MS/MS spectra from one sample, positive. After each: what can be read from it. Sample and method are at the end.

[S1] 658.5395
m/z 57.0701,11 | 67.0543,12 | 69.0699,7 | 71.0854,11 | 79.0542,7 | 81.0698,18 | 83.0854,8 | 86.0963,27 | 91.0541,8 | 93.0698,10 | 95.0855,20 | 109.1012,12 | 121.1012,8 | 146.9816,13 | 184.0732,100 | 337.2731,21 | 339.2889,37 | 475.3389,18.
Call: Small ions: 109.1012 C8H13+, 95.0855 C7H11+, 93.0698 C7H9+, 91.0541 C7H7+, 86.0963 C5H12N+, 83.0854 C6H11+, 81.0698 C6H9+, 79.0542 C6H7+, 71.0854 C5H11+, 69.0699 C5H9+, 67.0543 C5H7+, 57.0701 C4H9+. Energy setting: 27.5.

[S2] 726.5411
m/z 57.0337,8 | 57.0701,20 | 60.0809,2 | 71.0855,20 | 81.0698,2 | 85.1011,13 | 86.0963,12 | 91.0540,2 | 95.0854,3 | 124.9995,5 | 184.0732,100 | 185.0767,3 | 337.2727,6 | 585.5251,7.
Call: Best ion formula, uncertain: C41H77NO7P+. Confidence 0.75. Energy setting: 27.5.
Peak formulas, by exact mass: 585.5251 C39H69O3+; 337.2727 C21H37O3+; 124.9995 C2H6O4P+; 86.0963 C5H12N+; 85.1011 C6H13+; 71.0855 C5H11+; 57.0701 C4H9+; 57.0337 C3H5O+

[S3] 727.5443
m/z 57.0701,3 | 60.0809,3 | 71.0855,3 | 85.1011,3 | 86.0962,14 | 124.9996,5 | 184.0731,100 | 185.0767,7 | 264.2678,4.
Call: Best ion formula, uncertain: C41H77NO7P+. Energy setting: 27.5.

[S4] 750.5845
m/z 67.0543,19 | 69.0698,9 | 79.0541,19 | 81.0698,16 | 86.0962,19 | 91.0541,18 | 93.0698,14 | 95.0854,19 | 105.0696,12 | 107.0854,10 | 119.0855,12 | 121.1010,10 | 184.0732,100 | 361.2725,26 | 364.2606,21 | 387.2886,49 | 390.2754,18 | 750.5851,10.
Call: Small ions: 119.0855 C9H11+, 107.0854 C8H11+, 105.0696 C8H9+, 95.0854 C7H11+, 93.0698 C7H9+, 91.0541 C7H7+, 86.0962 C5H12N+, 81.0698 C6H9+, 79.0541 C6H7+, 69.0698 C5H9+, 67.0543 C5H7+. Ranked ion formulas (unconfirmed): C42H81NNaO8+, score 0.13. Energy setting: 27.5.

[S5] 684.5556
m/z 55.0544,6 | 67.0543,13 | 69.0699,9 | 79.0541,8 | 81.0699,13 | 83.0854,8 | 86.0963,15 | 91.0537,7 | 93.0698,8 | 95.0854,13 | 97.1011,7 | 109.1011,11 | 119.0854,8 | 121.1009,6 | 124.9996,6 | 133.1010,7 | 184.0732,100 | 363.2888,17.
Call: Small ions: 133.1010 C10H13+, 119.0854 C9H11+, 109.1011 C8H13+, 97.1011 C7H13+, 95.0854 C7H11+, 93.0698 C7H9+, 91.0537 C7H7+, 86.0963 C5H12N+, 83.0854 C6H11+, 81.0699 C6H9+, 79.0541 C6H7+, 69.0699 C5H9+, 67.0543 C5H7+, 55.0544 C4H7+. Energy setting: 27.5.

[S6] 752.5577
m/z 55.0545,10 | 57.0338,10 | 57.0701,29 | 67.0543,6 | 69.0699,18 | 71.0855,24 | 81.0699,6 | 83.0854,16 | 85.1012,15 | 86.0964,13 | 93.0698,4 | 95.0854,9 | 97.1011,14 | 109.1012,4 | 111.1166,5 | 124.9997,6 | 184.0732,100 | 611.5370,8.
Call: Best ion formula, uncertain: C43H79NO7P+. Likely class: Glycerophospholipids. Confidence 0.79. Energy setting: 27.5.
Peak formulas, by exact mass: 124.9997 C2H6O4P+; 111.1166 C8H15+; 109.1012 C8H13+; 97.1011 C7H13+; 95.0854 C7H11+; 86.0964 C5H12N+; 85.1012 C6H13+; 83.0854 C6H11+; 81.0699 C6H9+; 71.0855 C5H11+; 69.0699 C5H9+; 67.0543 C5H7+; 57.0701 C4H9+; 57.0338 C3H5O+; 55.0545 C4H7+

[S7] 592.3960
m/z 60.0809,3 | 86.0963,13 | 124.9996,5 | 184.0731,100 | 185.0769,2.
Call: Probably PC 22:1, C30H58NO8P, as [M+H]+. Confidence 0.87. Energy setting: 27.5.
Peak formulas, by exact mass: 124.9996 C2H6O4P+; 86.0963 C5H12N+

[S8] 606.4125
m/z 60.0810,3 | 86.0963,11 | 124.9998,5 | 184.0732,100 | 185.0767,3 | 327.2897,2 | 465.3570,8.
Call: C31H61NO8P+; most likely C31H60NO8P as [M+H]+. No structure assigned. A better scan would help confirm this. Confidence 0.85. Energy setting: 27.5.
Peak formulas, by exact mass: 465.3570 C28H49O5+; 124.9998 C2H6O4P+; 86.0963 C5H12N+

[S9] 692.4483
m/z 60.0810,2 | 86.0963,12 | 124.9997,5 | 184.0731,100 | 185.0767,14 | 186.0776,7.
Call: Best ion formula, uncertain: C35H67NO10P+. Energy setting: 27.5.
Peak formulas, by exact mass: 124.9997 C2H6O4P+; 86.0963 C5H12N+

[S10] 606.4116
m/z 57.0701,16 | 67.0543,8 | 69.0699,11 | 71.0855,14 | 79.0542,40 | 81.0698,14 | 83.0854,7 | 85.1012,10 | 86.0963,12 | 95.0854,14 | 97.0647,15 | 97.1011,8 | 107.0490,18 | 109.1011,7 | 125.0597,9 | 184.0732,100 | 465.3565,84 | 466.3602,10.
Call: C31H61NO8P+; most likely C31H60NO8P as [M+H]+. No structure assigned. Likely class: Glycerophospholipids. A better scan would help confirm this. Confidence 0.86. Energy setting: 27.5.
Peak formulas, by exact mass: 465.3565 C28H49O5+; 125.0597 C7H9O2+; 109.1011 C8H13+; 107.0490 C7H7O+; 97.1011 C7H13+; 97.0647 C6H9O+; 95.0854 C7H11+; 86.0963 C5H12N+; 85.1012 C6H13+; 83.0854 C6H11+; 81.0698 C6H9+; 79.0542 C6H7+; 71.0855 C5H11+; 69.0699 C5H9+; 67.0543 C5H7+; 57.0701 C4H9+

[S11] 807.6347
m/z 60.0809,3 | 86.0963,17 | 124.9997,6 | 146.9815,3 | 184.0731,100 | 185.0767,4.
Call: A weak lead: SM 42:5;O2, C47H87N2O6P, [M+H]+. Confidence 0.67. Energy setting: 27.5.
Peak formulas, by exact mass: 124.9997 C2H6O4P+; 86.0963 C5H12N+

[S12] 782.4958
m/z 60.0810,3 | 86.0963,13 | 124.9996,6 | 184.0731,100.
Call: Best ion formula, uncertain: C42H73NO10P+. Confidence 0.56. Energy setting: 27.5.
Peak formulas, by exact mass: 124.9996 C2H6O4P+; 86.0963 C5H12N+

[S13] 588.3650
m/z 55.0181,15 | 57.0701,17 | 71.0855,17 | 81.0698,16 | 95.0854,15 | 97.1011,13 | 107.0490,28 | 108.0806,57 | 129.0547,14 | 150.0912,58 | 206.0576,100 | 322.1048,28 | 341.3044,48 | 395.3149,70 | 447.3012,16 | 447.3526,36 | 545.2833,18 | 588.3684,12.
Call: A weak lead: PC 22:3, C30H54NO8P, [M+H]+. This spectrum alone may not be enough to confirm it. Confidence 0.55. Energy setting: 27.5.
Peak formulas, by exact mass: 588.3684 C30H55NO8P+ (precursor); 447.3012 C27H44O3P+; 395.3149 C24H43O4+; 341.3044 C21H41O3+; 322.1048 C12H21NO7P+; 206.0576 C7H13NO4P+; 150.0912 C9H12NO+; 129.0547 C6H9O3+; 108.0806 C7H10N+; 107.0490 C7H7O+; 97.1011 C7H13+; 95.0854 C7H11+; 81.0698 C6H9+; 71.0855 C5H11+; 57.0701 C4H9+; 55.0181 C3H3O+

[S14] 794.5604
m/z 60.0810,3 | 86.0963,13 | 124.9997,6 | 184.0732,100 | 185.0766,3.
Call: Best ion formula, uncertain: C45H79NO8P+. The selected precursor is its M+2 isotope peak. Confidence 0.60. Energy setting: 27.5.

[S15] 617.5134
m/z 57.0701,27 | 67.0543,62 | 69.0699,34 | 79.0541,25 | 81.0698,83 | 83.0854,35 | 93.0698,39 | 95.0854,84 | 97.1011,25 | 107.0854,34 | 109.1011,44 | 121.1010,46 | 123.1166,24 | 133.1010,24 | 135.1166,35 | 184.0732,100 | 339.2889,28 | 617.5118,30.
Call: Small ions: 135.1166 C10H15+, 133.1010 C10H13+, 109.1011 C8H13+, 107.0854 C8H11+, 97.1011 C7H13+, 95.0854 C7H11+, 93.0698 C7H9+, 83.0854 C6H11+, 81.0698 C6H9+, 79.0541 C6H7+, 69.0699 C5H9+, 67.0543 C5H7+, 57.0701 C4H9+. Energy setting: 27.5.

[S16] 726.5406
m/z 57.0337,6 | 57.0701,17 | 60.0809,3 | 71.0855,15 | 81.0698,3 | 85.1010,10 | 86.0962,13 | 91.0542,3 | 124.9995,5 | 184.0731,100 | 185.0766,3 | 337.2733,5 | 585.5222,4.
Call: Best ion formula, uncertain: C41H77NO7P+. Confidence 0.75. Energy setting: 27.5.
Peak formulas, by exact mass: 585.5222 C39H69O3+; 337.2733 C21H37O3+; 124.9995 C2H6O4P+; 86.0962 C5H12N+; 85.1010 C6H13+; 71.0855 C5H11+; 57.0701 C4H9+; 57.0337 C3H5O+

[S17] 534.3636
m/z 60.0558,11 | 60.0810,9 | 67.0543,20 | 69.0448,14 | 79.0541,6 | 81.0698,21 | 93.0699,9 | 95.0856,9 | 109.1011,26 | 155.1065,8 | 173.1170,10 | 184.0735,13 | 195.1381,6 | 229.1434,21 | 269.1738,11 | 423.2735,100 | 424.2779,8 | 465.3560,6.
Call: Best ion formula, uncertain: C27H52NO9+. Confidence 0.76. Energy setting: 27.5.
Peak formulas, by exact mass: 423.2735 C24H39O6+; 269.1738 C15H25O4+; 229.1434 C12H21O4+; 195.1381 C12H19O2+; 173.1170 C9H17O3+; 155.1065 C9H15O2+; 109.1011 C8H13+; 95.0856 C7H11+; 93.0699 C7H9+; 81.0698 C6H9+; 79.0541 C6H7+; 67.0543 C5H7+

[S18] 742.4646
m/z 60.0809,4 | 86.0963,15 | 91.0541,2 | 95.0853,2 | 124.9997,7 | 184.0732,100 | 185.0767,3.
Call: Ranked ion formulas (unconfirmed): C39H69NO10P+, score 0.82. Top candidate: [M+H]+ of C39H68NO10P. Under C39H69NO10P+: fragments: 124.9997 C2H6O4P+, 86.0963 C5H12N+. Energy setting: 27.5.

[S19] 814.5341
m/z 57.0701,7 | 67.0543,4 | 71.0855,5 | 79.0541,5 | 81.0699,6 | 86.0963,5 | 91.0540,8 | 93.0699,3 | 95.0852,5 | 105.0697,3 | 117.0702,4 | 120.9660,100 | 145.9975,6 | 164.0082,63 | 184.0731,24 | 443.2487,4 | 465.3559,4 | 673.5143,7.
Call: Best ion formula, uncertain: C45H78NNaO8P+. Much of the strong signal is not assigned to this ion. Energy setting: 27.5.

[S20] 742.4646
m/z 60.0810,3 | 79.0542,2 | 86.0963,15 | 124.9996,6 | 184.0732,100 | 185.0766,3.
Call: Small ions: 86.0963 C5H12N+. Ranked ion formulas (unconfirmed): C44H65NNaO7+, score 0.20. Energy setting: 27.5.

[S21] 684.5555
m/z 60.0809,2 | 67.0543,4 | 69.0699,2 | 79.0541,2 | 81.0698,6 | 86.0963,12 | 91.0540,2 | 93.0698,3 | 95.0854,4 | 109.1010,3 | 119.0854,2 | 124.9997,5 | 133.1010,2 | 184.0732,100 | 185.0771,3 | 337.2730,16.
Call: Small ions: 86.0963 C5H12N+, 81.0698 C6H9+. Energy setting: 27.5.

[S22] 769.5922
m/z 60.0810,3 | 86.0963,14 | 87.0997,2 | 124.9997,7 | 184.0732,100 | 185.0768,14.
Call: Probably PC O-36:4, C44H82NO7P, as [M+H]+. The selected precursor is its M+1 isotope peak. Confidence 0.88. Energy setting: 27.5.

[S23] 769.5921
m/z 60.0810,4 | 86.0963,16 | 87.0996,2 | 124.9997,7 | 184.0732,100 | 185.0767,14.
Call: Probably PC O-36:4, C44H82NO7P, as [M+H]+. The selected precursor is its M+1 isotope peak. Confidence 0.89. Energy setting: 27.5.

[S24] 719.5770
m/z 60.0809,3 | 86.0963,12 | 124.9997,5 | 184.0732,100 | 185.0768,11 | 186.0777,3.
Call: [M+H]+ of PC O-32:1, C40H80NO7P. The selected precursor is its M+1 isotope peak. Confidence 0.91. Energy setting: 27.5.

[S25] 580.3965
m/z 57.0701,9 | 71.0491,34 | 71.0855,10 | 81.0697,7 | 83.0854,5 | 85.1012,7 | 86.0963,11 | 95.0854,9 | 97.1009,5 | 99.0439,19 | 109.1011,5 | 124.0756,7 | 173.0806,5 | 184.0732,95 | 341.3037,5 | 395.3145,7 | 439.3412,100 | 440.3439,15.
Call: C29H59NO8P+; most likely C29H58NO8P as [M+H]+. No structure assigned. Confidence 0.80. Energy setting: 27.5.
Peak formulas, by exact mass: 439.3412 C26H47O5+; 395.3145 C24H43O4+; 341.3037 C21H41O3+; 173.0806 C8H13O4+; 124.0756 C7H10NO+; 109.1011 C8H13+; 99.0439 C5H7O2+; 97.1009 C7H13+; 95.0854 C7H11+; 86.0963 C5H12N+; 85.1012 C6H13+; 83.0854 C6H11+; 81.0697 C6H9+; 71.0855 C5H11+; 71.0491 C4H7O+; 57.0701 C4H9+
